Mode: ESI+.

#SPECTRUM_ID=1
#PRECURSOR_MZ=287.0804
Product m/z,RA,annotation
81.070,0.31,C6H9+
94.997,0.18,
97.005,0.37,CH6O3P+
99.080,0.24,C6H11O+
135.021,0.28,C4H8O3P+
147.930,0.23,
158.809,0.19,
177.068,1.00,C7H14O3P+
180.081,0.72,
273.891,0.19,
Assignment: Best ion formula, uncertain: C9H21O6P2+. (p = 0.70). Observed at 2.1 min. CE 50.
Ranked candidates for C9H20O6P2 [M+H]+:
- 0.36 CCC1(COP(C)(=O)OC)COP(C)(=O)OC1
- 0.64 something else

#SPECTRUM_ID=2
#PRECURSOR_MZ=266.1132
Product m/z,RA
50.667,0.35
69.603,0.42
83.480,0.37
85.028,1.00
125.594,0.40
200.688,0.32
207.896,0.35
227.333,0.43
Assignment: Ion formula C12H16N3O4+; adduct and structure open. This scan alone may not settle the call. Much of the strong signal is not assigned to this ion. Observed at 1.9 min. CE 50.

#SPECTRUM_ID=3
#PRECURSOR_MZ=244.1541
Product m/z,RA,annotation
56.179,0.14,
61.277,0.14,
71.579,0.12,
85.028,1.00,C4H5O2+
99.229,0.13,
185.080,0.12,C9H13O4+
226.664,0.13,
Assignment: Ion formula C12H22NO4+; adduct and structure open. (p = 0.99). Observed at 2.0 min. CE 50.

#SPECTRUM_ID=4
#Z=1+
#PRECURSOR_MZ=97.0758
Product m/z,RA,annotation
56.050,0.07,C3H6N+
94.999,0.05,
97.076,1.00,C5H9N2+ (precursor)
Assignment: Ion formula C5H9N2+; adduct and structure open. This scan alone may not settle the call. (p = 0.96). Observed at 2.1 min. CE 50.

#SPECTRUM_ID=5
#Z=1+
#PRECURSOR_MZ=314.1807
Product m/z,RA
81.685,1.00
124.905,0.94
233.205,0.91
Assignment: Best ion formula, uncertain: C12H28NO8+. This scan alone may not settle the call. Much of the strong signal is not assigned to this ion. Observed at 2.0 min. CE 50.

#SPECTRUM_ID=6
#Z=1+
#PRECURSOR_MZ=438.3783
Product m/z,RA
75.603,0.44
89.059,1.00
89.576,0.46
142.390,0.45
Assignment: Best ion formula, uncertain: C23H52NO6+. This scan alone may not settle the call. Much of the strong signal is not assigned to this ion. Observed at 2.1 min. CE 50.

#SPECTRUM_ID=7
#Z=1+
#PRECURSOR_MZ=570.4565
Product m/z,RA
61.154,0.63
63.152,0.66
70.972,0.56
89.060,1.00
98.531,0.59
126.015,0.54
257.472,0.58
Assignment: Best ion formula, uncertain: C29H64NO9+. This scan alone may not settle the call. Much of the strong signal is not assigned to this ion. Observed at 2.0 min. CE 50.

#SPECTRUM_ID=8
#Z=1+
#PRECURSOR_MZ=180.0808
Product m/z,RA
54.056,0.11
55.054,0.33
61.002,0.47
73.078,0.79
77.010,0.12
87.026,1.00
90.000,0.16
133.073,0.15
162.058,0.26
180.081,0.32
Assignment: Ion formula C13H10N+; adduct and structure open. May be an in-source fragment. Much of the strong signal is not assigned to this ion. Observed at 2.0 min. CE 50.

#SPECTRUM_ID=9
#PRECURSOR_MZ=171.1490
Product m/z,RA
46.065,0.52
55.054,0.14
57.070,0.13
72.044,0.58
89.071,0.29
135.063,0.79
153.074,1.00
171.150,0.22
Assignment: Ion formula C9H19N2O+; adduct and structure open. The spectrum may be mixed. Observed at 2.3 min. CE 50.

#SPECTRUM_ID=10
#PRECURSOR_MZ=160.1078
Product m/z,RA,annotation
40.127,0.19,
42.127,0.18,
59.049,0.50,C3H7O+
93.647,0.17,
101.060,1.00,C5H9O2+
102.431,0.19,
160.109,0.35,C6H14N3O2+ (precursor)
Assignment: C6H14N3O2+; most likely C6H13N3O2 as [M+H]+. No structure assigned. (p = 0.73). Observed at 2.1 min. CE 50.
Ranked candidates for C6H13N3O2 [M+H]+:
- 0.08 delta-guanidinovaleric acid, N=C(N)NCCCCC(=O)O
- 0.03 Guanidinobutyric acid methyl ester, COC(=O)CCCNC(=N)N
- 0.89 something else

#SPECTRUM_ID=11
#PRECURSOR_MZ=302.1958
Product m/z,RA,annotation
53.899,0.03,
62.060,0.07,C2H8NO+
81.070,0.19,C6H9+
84.081,0.11,C5H10N+
85.028,0.04,
95.086,0.04,C7H11+
102.091,1.00,C5H12NO+
123.117,0.20,C9H15+
128.107,0.05,C7H14NO+
249.008,0.03,
283.851,0.03,
302.196,0.16,C15H28NO5+ (precursor)
Assignment: [M+H]+ of C15H27NO5; best candidate, uncertain: CC1(C)CC(OC(=O)CCC(=O)O)CC(C)(C)N1CCO. (p = 0.64). Observed at 2.1 min. CE 50.
Ranked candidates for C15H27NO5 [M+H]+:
- 0.64 CC1(C)CC(OC(=O)CCC(=O)O)CC(C)(C)N1CCO
- 0.05 CC1(C)CC(O)CC(C)(C)N1CCOC(=O)CCC(=O)O
- 0.04 CCON1C(C)(C)CC(OC(=O)CCC(=O)O)CC1(C)C
- 0.03 CC(O)N1C(C)(C)CC(OC(=O)CCC(=O)O)CC1(C)C
- 0.24 something else

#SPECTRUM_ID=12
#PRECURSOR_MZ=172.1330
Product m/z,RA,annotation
44.854,0.24,
48.205,0.26,
60.729,0.23,
67.054,1.00,C5H7+
73.753,0.21,
109.101,0.72,C8H13+
Assignment: Ion formula C9H18NO2+; adduct and structure open. (p = 1.00). Observed at 1.9 min. CE 50.

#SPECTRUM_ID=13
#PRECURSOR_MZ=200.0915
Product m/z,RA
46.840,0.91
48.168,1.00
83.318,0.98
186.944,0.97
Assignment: Ion formula C9H14NO4+; adduct and structure open. This scan alone may not settle the call. Much of the strong signal is not assigned to this ion. Observed at 1.9 min. CE 50.

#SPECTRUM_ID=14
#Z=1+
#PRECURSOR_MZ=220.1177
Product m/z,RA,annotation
67.521,0.24,
90.055,1.00,C3H8NO2+
94.033,0.29,
101.389,0.23,
139.726,0.24,
145.401,0.23,
202.108,0.26,C9H16NO4+
Assignment: [M+H]+ of C9H17NO5; best candidate, uncertain: pantothenic acid, CC(C)(CO)C(O)C(=O)NCCC(=O)O. (p = 0.51). Observed at 1.9 min. CE 50.
Ranked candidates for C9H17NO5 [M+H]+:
- 0.51 pantothenic acid, CC(C)(CO)C(O)C(=O)NCCC(=O)O
- 0.49 something else

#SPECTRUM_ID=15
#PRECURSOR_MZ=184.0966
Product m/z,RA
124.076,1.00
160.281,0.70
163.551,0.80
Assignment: Ion formula C9H14NO3+; adduct and structure open. This scan alone may not settle the call. Much of the strong signal is not assigned to this ion. Observed at 2.0 min. CE 50.

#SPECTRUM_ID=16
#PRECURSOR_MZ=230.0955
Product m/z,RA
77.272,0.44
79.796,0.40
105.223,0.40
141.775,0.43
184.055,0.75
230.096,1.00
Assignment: Best ion formula, uncertain: C9H16N3O2S+. This scan alone may not settle the call. Observed at 1.9 min. CE 50.

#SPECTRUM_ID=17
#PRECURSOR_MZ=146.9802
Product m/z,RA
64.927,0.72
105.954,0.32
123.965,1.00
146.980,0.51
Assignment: Likely inorganic or metal-containing ion. (p = 0.80). Observed at 1.9 min. CE 50.

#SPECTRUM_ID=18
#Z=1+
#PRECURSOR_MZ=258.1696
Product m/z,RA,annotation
53.975,0.11,
58.065,1.00,C3H8N+
81.070,0.14,C6H9+
85.881,0.13,
123.117,0.19,C9H15+
258.169,0.17,C13H24NO4+ (precursor)
Assignment: C13H24NO4+; most likely C13H23NO4 as [M+H]+. No structure assigned. (p = 0.72). Observed at 2.1 min. CE 50.
Ranked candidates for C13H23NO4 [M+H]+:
- 0.15 4-oxo-4-(2,2,6,6-tetramethylpiperidin-4-yl)oxybutanoic acid, CC1(C)CC(OC(=O)CCC(=O)O)CC(C)(C)N1
- 0.05 COC(=O)CC(=O)OC1CC(C)(C)NC(C)(C)C1
- 0.05 C=CCN(C(=O)OC(C)(C)C)C(=O)OC(C)(C)C
- 0.75 something else

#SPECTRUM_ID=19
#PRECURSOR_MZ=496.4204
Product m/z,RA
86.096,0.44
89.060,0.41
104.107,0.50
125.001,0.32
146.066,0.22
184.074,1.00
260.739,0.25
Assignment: Small ions: 104.107 C5H14NO+, 89.060 C4H9O2+, 86.096 C5H12N+. No confident formula. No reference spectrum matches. The spectrum may be mixed. Observed at 1.9 min. CE 50.

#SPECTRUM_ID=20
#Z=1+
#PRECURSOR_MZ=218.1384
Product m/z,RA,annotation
60.081,0.16,C3H10N+
62.541,0.11,
63.346,0.11,
85.028,1.00,C4H5O2+
128.232,0.12,
129.986,0.12,
Assignment: Ion formula C10H20NO4+; adduct and structure open. (p = 1.00). Observed at 2.0 min. CE 50.

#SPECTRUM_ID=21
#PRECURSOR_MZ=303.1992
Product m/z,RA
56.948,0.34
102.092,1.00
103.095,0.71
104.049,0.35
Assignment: C15H28NO5+; most likely C15H27NO5 as [M+H]+. No structure assigned. The selected precursor is its M+1 isotope peak. (p = 0.91). Observed at 2.1 min. CE 50.

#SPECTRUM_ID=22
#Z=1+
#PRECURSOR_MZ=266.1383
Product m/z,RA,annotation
75.897,0.12,
85.028,1.00,C4H5O2+
105.034,0.14,
117.914,0.11,
191.917,0.11,
207.066,0.13,
Assignment: Ion formula C14H20NO4+; adduct and structure open. This scan alone may not settle the call. (p = 0.95). Observed at 2.0 min. CE 50.

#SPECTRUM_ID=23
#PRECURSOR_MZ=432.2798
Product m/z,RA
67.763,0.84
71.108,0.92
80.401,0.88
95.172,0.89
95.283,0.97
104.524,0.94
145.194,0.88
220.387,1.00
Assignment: Best ion formula, uncertain: C18H42NO10+. This scan alone may not settle the call. Much of the strong signal is not assigned to this ion. Observed at 1.9 min. CE 50.

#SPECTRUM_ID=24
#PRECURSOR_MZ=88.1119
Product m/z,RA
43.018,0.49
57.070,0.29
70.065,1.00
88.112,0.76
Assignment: Ion formula C5H14N+; adduct and structure open. This scan alone may not settle the call. The spectrum may be mixed. Observed at 1.8 min. CE 50.

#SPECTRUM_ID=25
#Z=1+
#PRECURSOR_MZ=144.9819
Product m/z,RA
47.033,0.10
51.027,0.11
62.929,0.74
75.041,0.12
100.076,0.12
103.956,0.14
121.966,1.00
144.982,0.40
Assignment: Likely inorganic or metal-containing ion. This scan alone may not settle the call. (p = 0.78). Observed at 2.0 min. CE 50.

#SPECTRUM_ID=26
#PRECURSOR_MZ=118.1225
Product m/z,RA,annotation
55.054,0.16,C4H7+
59.073,0.44,
72.081,0.79,C4H10N+
86.096,1.00,C5H12N+
100.112,0.15,C6H14N+
101.120,0.12,
118.123,0.87,C6H16NO+ (precursor)
Assignment: C6H16NO+; most likely C6H15NO as [M+H]+. No structure assigned. (p = 0.77) The spectrum may be mixed. Observed at 1.9 min. CE 50.

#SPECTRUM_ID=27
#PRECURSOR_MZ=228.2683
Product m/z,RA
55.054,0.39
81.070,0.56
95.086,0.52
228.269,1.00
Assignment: Ion formula C15H34N+; adduct and structure open. The spectrum may be mixed. Observed at 2.2 min. CE 50.

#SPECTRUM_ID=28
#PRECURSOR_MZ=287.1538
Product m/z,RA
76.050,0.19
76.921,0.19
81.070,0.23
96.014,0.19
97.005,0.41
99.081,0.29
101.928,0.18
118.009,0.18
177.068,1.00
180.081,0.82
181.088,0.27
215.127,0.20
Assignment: Small ions: 99.081 C6H11O+, 81.070 C6H9+. No confident formula. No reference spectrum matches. The spectrum may be mixed. Observed at 2.2 min. CE 50.

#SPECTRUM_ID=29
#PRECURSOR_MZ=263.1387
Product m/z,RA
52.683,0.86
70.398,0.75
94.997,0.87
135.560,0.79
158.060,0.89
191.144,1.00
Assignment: Ion formula C14H19N2O3+; adduct and structure open. This scan alone may not settle the call. Much of the strong signal is not assigned to this ion. Observed at 1.8 min. CE 50.

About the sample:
Sample origin: Homo sapiens (uninfected)
Acquired on: Thermo Orbitrap Exploris 240
This injection: treatment: vehicle (DMSO); material: red blood cells; health: uninfected; time: 12 h; chromatography: HILIC; Atlantis Premier BEH Z-HILIC (100 x 2.1mm, 1.7um)
Dataset: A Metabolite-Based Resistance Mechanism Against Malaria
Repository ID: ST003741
